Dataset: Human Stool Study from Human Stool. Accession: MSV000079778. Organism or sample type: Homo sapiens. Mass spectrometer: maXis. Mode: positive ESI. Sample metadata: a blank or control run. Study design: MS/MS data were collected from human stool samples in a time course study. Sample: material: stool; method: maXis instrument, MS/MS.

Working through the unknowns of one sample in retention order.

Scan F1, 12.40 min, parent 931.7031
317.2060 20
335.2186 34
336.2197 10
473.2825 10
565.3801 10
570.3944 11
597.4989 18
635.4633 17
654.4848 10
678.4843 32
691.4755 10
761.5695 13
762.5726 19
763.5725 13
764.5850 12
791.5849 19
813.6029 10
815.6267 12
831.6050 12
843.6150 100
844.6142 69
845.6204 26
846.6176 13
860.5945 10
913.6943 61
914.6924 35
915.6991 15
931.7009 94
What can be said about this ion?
Ion formula probably C57H96NaO8+.
Annotated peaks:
931.7009 C57H96NaO8+ precursor
913.6943 C57H94NaO7+ loss of H2O
843.6150 C52H84NaO7+ loss of C5H12O
831.6050 C51H84NaO7+
813.6029 C51H82NaO6+
317.2060 C18H30NaO3+

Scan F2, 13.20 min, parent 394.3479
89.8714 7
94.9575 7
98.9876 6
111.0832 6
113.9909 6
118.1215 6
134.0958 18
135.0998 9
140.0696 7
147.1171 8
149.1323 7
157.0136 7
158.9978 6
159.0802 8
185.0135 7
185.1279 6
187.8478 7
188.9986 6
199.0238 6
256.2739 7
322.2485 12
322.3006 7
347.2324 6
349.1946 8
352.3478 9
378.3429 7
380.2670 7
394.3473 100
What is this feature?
Ion formula probably C28H44N+. A better scan would help confirm this.

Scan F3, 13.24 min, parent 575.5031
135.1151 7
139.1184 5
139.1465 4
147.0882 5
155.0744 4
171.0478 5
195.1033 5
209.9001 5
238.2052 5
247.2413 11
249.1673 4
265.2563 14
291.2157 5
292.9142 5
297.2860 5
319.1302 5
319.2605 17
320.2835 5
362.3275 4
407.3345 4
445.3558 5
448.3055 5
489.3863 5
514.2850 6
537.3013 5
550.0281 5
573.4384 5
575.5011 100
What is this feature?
Ion formula probably C37H67O4+.

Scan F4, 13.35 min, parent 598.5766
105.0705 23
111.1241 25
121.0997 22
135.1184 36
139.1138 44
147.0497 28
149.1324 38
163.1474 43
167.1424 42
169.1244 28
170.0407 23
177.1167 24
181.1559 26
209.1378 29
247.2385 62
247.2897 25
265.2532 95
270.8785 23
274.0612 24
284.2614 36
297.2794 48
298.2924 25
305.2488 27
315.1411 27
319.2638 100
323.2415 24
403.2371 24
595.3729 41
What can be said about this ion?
Ion formula probably C37H76NO4+.

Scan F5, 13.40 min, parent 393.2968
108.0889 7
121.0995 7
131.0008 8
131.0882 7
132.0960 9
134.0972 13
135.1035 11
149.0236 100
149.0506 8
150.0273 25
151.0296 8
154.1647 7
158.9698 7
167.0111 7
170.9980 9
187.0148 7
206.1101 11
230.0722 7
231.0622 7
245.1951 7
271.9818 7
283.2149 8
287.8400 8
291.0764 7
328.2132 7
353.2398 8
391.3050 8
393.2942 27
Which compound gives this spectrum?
Ion formula probably C22H42NaO4+. A better scan would help confirm this.

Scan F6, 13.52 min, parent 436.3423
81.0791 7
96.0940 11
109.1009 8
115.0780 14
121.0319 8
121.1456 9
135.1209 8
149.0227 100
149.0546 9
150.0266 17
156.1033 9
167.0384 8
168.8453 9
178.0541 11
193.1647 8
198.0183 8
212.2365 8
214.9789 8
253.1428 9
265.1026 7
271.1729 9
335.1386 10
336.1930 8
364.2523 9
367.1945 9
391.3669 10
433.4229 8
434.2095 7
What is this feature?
Ion formula probably C26H46NO4+. Class: Benzene and substituted derivatives. (p = 0.60).
Annotated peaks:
364.2523 C21H34NO4+ loss of C5H12
253.1428 C14H21O4+
212.2365 C14H30N+
156.1033 C8H14NO2+
149.0227 C8H5O3+
109.1009 C8H13+
Structure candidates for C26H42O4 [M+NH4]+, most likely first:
Dinonyl phthalate, CCCCCCCCCOC(=O)c1ccccc1C(=O)OCCCCCCCCC, p=0.14
Octyl decyl phthalate, CCCCCCCCCCOC(=O)c1ccccc1C(=O)OCCCCCCCC, p=0.07
bis(2-ethylheptyl) benzene-1,2-dicarboxylate, CCCCCC(CC)COC(=O)c1ccccc1C(=O)OCC(CC)CCCCC, p=0.05
not listed, p=0.74

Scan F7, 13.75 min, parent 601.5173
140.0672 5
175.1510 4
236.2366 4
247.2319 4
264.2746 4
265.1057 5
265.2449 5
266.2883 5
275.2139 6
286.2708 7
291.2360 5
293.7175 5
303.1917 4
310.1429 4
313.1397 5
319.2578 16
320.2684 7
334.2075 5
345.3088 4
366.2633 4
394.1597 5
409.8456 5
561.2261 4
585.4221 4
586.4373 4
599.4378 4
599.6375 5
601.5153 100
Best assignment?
Unknown.

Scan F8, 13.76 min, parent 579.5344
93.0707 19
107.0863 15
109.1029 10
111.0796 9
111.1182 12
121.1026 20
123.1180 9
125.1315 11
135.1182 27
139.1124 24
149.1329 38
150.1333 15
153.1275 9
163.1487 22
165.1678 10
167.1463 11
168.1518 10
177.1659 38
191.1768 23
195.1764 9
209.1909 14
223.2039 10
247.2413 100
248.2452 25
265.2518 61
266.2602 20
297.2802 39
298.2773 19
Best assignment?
Ion formula probably C37H71O4+. (p = 0.61).
Annotated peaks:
297.2802 C19H37O2+
265.2518 C18H33O+
247.2413 C18H31+
223.2039 C15H27O+
209.1909 C14H25O+
195.1764 C13H23O+
177.1659 C13H21+
163.1487 C12H19+
153.1275 C10H17O+
149.1329 C11H17+
139.1124 C9H15O+
135.1182 C10H15+
125.1315 C9H17+
123.1180 C9H15+
121.1026 C9H13+
111.1182 C8H15+
111.0796 C7H11O+
109.1029 C8H13+
107.0863 C8H11+
93.0707 C7H9+

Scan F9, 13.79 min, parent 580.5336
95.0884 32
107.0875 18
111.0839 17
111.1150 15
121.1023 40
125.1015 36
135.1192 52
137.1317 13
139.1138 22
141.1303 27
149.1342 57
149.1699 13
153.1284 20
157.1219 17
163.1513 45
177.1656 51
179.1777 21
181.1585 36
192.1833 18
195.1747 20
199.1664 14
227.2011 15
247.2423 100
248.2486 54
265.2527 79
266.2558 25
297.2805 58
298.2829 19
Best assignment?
Small ions: 149.1342 C11H17+, 121.1023 C9H13+, 111.1150 C8H15+.

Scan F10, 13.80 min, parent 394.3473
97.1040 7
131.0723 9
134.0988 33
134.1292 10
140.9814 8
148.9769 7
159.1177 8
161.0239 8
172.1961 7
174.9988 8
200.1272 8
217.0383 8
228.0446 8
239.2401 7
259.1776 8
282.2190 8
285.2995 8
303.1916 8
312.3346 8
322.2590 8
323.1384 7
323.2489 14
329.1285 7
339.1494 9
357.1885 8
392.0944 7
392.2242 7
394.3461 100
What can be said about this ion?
Ion formula probably C28H44N+. A better scan would help confirm this.

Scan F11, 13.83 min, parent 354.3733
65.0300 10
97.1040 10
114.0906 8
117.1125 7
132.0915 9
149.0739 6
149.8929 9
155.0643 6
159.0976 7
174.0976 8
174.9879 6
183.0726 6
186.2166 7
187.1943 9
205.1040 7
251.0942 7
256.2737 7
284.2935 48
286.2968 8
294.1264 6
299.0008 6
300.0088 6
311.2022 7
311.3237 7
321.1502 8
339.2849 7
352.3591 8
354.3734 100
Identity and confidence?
Ion formula probably C23H48NO+.

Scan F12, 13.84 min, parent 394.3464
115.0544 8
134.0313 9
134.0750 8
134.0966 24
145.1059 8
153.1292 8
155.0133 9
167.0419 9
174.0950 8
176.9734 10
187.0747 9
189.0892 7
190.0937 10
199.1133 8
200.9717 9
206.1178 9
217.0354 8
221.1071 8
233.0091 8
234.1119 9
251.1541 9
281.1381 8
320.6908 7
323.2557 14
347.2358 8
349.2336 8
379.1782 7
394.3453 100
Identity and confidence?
Ion formula probably C28H44N+. A better scan would help confirm this.

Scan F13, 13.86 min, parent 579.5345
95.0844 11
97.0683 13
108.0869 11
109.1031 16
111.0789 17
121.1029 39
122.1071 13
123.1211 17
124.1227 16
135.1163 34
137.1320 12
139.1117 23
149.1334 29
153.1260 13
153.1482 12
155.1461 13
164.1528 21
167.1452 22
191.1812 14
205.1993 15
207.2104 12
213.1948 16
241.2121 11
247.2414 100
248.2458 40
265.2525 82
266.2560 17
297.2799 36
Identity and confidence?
Ion formula probably C37H71O4+. (p = 0.61).
Annotated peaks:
297.2799 C19H37O2+
265.2525 C18H33O+
247.2414 C18H31+
207.2104 C15H27+
191.1812 C14H23+
153.1260 C10H17O+
149.1334 C11H17+
139.1117 C9H15O+
137.1320 C10H17+
135.1163 C10H15+
121.1029 C9H13+
111.0789 C7H11O+
109.1031 C8H13+
95.0844 C7H11+

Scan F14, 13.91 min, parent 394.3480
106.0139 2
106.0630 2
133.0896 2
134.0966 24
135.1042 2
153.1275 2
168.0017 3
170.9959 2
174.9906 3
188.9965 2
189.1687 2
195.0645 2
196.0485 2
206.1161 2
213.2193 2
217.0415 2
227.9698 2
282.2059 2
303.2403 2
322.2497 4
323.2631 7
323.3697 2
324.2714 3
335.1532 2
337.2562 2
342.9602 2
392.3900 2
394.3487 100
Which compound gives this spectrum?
Tentatively DODPA, CC(C)(C)CC(C)(C)c1ccc(Nc2ccc(C(C)(C)CC(C)(C)C)cc2)cc1 or a related isomer (C28H43N, [M+H]+). (p = 0.58).
Annotated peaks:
394.3487 C28H44N+ precursor
324.2714 C23H34N+ loss of C5H10
322.2497 C23H32N+ loss of C5H12
134.0966 C9H12N+
Structure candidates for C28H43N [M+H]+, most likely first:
DODPA, CC(C)(C)CC(C)(C)c1ccc(Nc2ccc(C(C)(C)CC(C)(C)C)cc2)cc1, p=0.21
not listed, p=0.79

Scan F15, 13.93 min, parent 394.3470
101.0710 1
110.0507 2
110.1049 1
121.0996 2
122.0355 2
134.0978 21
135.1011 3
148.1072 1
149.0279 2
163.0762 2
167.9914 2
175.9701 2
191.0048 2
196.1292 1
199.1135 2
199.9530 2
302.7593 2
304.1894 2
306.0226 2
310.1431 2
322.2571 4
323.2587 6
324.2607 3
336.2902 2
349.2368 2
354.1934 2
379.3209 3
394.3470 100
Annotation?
Tentatively DODPA, CC(C)(C)CC(C)(C)c1ccc(Nc2ccc(C(C)(C)CC(C)(C)C)cc2)cc1 or a related isomer (C28H43N, [M+H]+). (p = 0.58).
Annotated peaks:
394.3470 C28H44N+ precursor
134.0978 C9H12N+
121.0996 C9H13+
Structure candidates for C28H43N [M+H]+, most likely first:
DODPA, CC(C)(C)CC(C)(C)c1ccc(Nc2ccc(C(C)(C)CC(C)(C)C)cc2)cc1, p=0.34
not listed, p=0.66

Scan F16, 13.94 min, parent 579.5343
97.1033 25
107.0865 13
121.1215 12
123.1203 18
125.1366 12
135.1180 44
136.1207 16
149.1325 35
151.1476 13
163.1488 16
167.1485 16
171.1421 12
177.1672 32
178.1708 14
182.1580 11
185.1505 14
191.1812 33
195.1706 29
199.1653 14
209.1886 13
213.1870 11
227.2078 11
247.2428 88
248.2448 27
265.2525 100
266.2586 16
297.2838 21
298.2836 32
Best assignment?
Ion formula probably C37H71O4+. (p = 0.66).
Annotated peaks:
265.2525 C18H33O+
247.2428 C18H31+
213.1870 C13H25O2+
209.1886 C14H25O+
191.1812 C14H23+
163.1488 C12H19+
151.1476 C11H19+
149.1325 C11H17+
135.1180 C10H15+
107.0865 C8H11+

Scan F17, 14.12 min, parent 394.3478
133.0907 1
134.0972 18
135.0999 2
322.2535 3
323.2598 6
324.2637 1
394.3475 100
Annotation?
[M+H]+ of C28H43N, probably DODPA, CC(C)(C)CC(C)(C)c1ccc(Nc2ccc(C(C)(C)CC(C)(C)C)cc2)cc1. Class: Benzene and substituted derivatives. (p = 0.71).
Annotated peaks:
394.3475 C28H44N+ precursor
322.2535 C23H32N+ (*C(C)(C)c1ccc(Nc2ccc(C(C)(C)CC(C)(C)C)cc2)cc1)
134.0972 C9H12N+
Structure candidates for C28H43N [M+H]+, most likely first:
DODPA, CC(C)(C)CC(C)(C)c1ccc(Nc2ccc(C(C)(C)CC(C)(C)C)cc2)cc1, p=0.71
CCCCCC(C)(C)c1ccc(Nc2ccc(C(C)(C)CCCCC)cc2)cc1, p=0.12
CCC(C)(C)C(C)(C)c1ccc(Nc2ccc(C(C)(C)C(C)(C)CC)cc2)cc1, p=0.04
not listed, p=0.13

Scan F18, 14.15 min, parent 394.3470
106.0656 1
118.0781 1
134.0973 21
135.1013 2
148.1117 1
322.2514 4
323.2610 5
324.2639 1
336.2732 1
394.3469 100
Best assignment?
[M+H]+ of C28H43N, probably DODPA, CC(C)(C)CC(C)(C)c1ccc(Nc2ccc(C(C)(C)CC(C)(C)C)cc2)cc1. Class: Benzene and substituted derivatives. (p = 0.70).
Annotated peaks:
394.3469 C28H44N+ precursor
322.2514 C23H32N+ (*C(C)(C)c1ccc(Nc2ccc(C(C)(C)CC(C)(C)C)cc2)cc1)
134.0973 C9H12N+
Structure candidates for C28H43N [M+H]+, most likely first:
DODPA, CC(C)(C)CC(C)(C)c1ccc(Nc2ccc(C(C)(C)CC(C)(C)C)cc2)cc1, p=0.70
CCCCCC(C)(C)c1ccc(Nc2ccc(C(C)(C)CCCCC)cc2)cc1, p=0.12
CCC(C)(C)C(C)(C)c1ccc(Nc2ccc(C(C)(C)C(C)(C)CC)cc2)cc1, p=0.04
not listed, p=0.14

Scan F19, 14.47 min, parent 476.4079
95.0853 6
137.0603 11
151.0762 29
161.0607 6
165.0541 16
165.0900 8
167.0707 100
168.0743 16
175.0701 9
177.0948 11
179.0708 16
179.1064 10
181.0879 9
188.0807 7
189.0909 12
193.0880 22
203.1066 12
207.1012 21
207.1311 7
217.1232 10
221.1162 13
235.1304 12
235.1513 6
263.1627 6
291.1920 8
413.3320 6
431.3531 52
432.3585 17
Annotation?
Formula candidates: C30H54NO3+ (84% of fragment height). The first would be C30H53NO3 as [M+H]+. Assuming C30H54NO3+: assigned ions: 431.3531 C28H47O3+, 263.1627 C16H23O3+, 235.1304 C14H19O3+, 221.1162 C13H17O3+, 217.1232 C14H17O2+, 207.1012 C12H15O3+, 203.1066 C13H15O2+, 189.0909 C12H13O2+, 179.1064 C11H15O2+, 179.0708 C10H11O3+, 167.0707 C9H11O3+, 165.0900 C10H13O2+, 165.0541 C9H9O3+, 161.0607 C10H9O2+, 151.0762 C9H11O2+, 137.0603 C8H9O2+, 95.0853 C7H11+. Losses from the precursor: C2H7N to 431.3531.
